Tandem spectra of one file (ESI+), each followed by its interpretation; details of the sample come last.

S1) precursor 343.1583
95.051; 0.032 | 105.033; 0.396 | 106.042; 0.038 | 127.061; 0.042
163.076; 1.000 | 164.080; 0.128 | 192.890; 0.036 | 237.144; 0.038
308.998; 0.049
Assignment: Formula candidates: C18H23N4OS+ (score 0.16, explains 48%). Elutes at 298 s.

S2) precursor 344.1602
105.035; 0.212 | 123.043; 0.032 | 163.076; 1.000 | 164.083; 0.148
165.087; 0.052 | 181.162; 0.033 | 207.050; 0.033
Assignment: Formula candidates: C18H22N3O4+ (score 0.73, explains 55%). The first would be C18H21N3O4 as [M+H]+. Elutes at 301 s.

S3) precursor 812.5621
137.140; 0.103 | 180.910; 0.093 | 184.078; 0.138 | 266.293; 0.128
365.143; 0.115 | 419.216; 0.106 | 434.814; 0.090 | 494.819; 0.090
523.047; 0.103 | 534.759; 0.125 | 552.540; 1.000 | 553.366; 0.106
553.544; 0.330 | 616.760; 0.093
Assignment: Best ion formula, uncertain: C41H80NO14+. The selected precursor is its M+2 isotope peak. Elutes at 382 s.

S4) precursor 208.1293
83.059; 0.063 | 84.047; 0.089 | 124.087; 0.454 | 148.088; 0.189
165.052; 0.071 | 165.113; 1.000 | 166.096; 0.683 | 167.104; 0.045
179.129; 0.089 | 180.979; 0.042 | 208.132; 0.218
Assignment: By mass alone: 166.096 C8H12N3O+. Elutes at 434 s.

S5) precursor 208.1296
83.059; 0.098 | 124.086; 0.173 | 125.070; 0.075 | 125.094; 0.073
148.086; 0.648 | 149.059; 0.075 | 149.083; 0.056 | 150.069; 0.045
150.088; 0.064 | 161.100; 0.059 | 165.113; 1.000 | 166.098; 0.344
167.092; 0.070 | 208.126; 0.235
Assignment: By mass alone: 148.086 C8H10N3+. Elutes at 472 s.

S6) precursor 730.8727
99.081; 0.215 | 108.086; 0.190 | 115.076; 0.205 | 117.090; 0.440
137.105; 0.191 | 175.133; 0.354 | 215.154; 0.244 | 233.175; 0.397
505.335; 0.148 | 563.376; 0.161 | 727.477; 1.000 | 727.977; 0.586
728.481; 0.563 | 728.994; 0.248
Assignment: By mass alone: 115.076 C6H11O2+. Elutes at 521 s.

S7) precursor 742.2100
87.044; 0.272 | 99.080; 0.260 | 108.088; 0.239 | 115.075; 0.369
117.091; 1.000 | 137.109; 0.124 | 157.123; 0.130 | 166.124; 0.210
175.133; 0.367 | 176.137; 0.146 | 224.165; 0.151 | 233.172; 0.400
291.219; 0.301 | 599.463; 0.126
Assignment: By mass alone: 157.123 C9H17O2+, 117.091 C6H13O2+, 115.075 C6H11O2+, 87.044 C4H7O2+. Elutes at 552 s.

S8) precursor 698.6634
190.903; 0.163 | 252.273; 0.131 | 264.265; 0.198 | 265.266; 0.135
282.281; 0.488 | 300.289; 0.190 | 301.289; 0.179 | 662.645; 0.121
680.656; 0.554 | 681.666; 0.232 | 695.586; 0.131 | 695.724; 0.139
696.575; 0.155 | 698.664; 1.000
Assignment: A weak lead: Cer 43:0;O4, C43H87NO5, [M+H]+. Elutes at 575 s.

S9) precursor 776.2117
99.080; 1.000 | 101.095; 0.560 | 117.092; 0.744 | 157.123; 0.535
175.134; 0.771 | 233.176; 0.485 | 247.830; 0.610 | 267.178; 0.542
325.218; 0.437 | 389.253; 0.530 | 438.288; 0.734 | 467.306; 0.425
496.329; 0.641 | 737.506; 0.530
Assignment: By mass alone: 157.123 C9H17O2+, 117.092 C6H13O2+, 99.080 C6H11O+. Elutes at 585 s.

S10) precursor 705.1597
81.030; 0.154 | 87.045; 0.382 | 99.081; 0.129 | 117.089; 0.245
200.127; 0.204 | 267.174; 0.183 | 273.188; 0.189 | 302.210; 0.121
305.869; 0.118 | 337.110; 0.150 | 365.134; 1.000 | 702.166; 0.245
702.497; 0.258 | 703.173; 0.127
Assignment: By mass alone: 99.081 C6H11O+, 87.045 C4H7O2+. Elutes at 632 s.

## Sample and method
Instrument: maXis
Study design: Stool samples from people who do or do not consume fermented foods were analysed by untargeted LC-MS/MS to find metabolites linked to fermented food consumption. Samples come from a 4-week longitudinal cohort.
Sample: run type: blank
Data set: Danone fermentation study
